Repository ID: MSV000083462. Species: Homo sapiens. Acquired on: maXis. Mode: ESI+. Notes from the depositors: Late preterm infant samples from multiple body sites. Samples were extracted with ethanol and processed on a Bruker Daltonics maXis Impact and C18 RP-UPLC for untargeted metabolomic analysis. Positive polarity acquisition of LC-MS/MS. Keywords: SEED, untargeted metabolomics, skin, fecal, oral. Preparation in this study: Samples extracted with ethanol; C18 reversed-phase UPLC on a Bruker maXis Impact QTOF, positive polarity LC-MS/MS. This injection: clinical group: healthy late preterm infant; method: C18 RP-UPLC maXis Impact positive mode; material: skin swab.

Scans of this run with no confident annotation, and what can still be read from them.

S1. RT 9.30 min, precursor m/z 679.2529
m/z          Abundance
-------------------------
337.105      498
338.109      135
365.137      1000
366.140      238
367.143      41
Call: Tentative formulas, best first: C40H39O10+ (89% of fragment height).

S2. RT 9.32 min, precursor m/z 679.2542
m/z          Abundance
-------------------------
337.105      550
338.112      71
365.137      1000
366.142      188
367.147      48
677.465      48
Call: Tentative formulas, best first: C40H39O10+ (88% of fragment height).

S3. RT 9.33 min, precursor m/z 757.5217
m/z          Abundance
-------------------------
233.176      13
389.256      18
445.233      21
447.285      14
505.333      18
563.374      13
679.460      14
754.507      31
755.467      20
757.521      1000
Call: Ion formula probably C42H75N2NaO6P+. This ion alone may not settle the call.

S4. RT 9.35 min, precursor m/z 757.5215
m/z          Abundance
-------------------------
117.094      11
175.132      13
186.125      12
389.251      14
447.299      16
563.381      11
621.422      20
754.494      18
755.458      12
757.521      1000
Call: Ion formula probably C42H75N2NaO6P+. This ion alone may not settle the call.

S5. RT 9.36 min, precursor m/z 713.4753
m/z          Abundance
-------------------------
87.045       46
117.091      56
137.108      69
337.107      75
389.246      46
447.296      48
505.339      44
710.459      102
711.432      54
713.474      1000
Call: By mass alone: 137.108 C8H13N2+, 87.045 C4H7O2+.

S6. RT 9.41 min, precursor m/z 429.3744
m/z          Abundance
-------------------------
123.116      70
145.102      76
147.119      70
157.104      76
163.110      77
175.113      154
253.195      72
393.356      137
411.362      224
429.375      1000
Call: C29H49O2+; most likely C29H48O2 as [M+H]+. No structure assigned. Confidence 0.78.
Assigned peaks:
  429.375: precursor
  411.362: C29H47O+ (H2O lost)
  393.356: C29H45+ (2 H2O lost)
  175.113: C12H15O+
  145.102: C11H13+
  123.116: C9H15+
Possible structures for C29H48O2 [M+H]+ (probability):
  CCC(CCC(C)C1CCC2C3C(=O)C=C4CC(O)CCC4(C)C3CCC12C)C(C)C (0.12)
  CCC(CCC(C)C1CCC2C3C(C=O)=C4CC(O)CCC4(C)C3CCC12C)C(C)C (0.08)
  Stigmastane-3,6-dione, CCC(CCC(C)C1CCC2C3CC(=O)C4CC(=O)CCC4(C)C3CCC12C)C(C)C (0.04)
  none of these (0.76)

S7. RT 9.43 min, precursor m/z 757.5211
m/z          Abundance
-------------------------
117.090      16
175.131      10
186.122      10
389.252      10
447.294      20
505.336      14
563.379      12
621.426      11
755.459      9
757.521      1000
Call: Ion formula probably C42H75N2NaO6P+. This ion alone may not settle the call. Confidence 0.83.
Assigned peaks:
  757.521: precursor
  175.131: C9H19O3+
  117.090: C6H13O2+

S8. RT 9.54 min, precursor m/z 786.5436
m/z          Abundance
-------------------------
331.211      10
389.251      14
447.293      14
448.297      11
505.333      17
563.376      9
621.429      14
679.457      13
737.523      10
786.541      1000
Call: Probably PC O-36:6, C44H78NO7P, as [M+Na]+. This ion alone may not settle the call. Confidence 0.72.

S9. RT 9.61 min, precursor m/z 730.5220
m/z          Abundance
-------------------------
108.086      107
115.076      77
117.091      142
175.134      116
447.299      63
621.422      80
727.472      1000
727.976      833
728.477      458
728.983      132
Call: Ion formula probably C36H76NO13+. Some main peaks are unassigned, so the spectrum may be mixed.

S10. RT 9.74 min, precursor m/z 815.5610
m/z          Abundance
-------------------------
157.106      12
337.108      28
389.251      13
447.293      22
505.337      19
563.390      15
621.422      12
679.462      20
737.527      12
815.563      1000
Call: Ion formula probably C46H81NaO8P+. This ion alone may not settle the call.

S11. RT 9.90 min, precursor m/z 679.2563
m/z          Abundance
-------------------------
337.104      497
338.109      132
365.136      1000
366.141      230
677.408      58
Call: Tentative formulas, best first: C33H43O15+ (91% of fragment height).

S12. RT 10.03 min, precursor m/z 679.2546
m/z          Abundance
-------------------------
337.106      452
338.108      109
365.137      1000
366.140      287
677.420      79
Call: Tentative formulas, best first: C40H39O10+ (85% of fragment height).

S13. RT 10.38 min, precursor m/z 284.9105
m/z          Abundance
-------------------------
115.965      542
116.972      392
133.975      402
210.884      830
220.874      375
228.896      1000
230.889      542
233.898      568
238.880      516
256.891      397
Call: Likely inorganic or metal-containing ion. Confidence 0.80.

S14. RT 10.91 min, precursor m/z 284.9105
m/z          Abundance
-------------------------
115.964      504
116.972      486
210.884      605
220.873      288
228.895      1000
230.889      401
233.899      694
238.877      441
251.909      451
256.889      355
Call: Likely inorganic or metal-containing ion. Confidence 0.80.

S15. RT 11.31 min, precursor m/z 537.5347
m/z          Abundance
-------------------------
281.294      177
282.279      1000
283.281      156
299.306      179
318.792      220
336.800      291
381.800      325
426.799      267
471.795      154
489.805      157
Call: Tentatively N-[2-(hexadecanoylamino)ethyl]hexadecanamide, CCCCCCCCCCCCCCCC(=O)NCCNC(=O)CCCCCCCCCCCCCCC or a related isomer (C34H68N2O2, [M+H]+). Some main peaks are unassigned, so the spectrum may be mixed.

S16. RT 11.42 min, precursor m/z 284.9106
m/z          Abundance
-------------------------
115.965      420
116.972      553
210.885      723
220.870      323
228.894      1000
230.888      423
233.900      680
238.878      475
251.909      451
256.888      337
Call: Likely inorganic or metal-containing ion. Confidence 0.80.

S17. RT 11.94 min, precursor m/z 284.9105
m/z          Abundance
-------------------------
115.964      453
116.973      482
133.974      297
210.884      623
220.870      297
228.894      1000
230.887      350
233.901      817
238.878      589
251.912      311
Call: Likely inorganic or metal-containing ion. Confidence 0.80.

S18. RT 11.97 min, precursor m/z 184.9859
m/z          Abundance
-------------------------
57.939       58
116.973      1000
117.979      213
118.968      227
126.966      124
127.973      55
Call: Likely inorganic or metal-containing ion. Confidence 0.80.

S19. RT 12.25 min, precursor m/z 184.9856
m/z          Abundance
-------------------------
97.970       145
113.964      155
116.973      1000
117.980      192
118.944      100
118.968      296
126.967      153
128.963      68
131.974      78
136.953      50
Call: Likely inorganic or metal-containing ion. Confidence 0.80.

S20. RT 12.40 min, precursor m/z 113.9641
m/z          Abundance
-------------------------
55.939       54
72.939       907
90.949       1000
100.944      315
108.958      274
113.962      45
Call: Likely inorganic or metal-containing ion. Confidence 0.80.

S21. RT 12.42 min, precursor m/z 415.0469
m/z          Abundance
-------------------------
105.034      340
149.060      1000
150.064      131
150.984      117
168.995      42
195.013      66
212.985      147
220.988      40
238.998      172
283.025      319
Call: Tentative formulas, best first: C18H16NaO8S+ (98% of fragment height).

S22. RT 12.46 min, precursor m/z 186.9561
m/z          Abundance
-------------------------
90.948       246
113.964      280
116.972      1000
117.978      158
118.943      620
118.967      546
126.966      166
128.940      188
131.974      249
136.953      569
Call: Likely inorganic or metal-containing ion. Confidence 0.80.

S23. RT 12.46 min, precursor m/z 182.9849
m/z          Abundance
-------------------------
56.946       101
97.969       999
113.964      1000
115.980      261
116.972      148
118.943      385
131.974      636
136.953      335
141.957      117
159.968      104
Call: Likely inorganic or metal-containing ion. Confidence 0.80.

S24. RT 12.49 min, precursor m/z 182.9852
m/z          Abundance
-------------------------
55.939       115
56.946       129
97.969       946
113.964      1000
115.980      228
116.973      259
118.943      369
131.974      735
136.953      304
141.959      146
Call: Likely inorganic or metal-containing ion. Confidence 0.80.
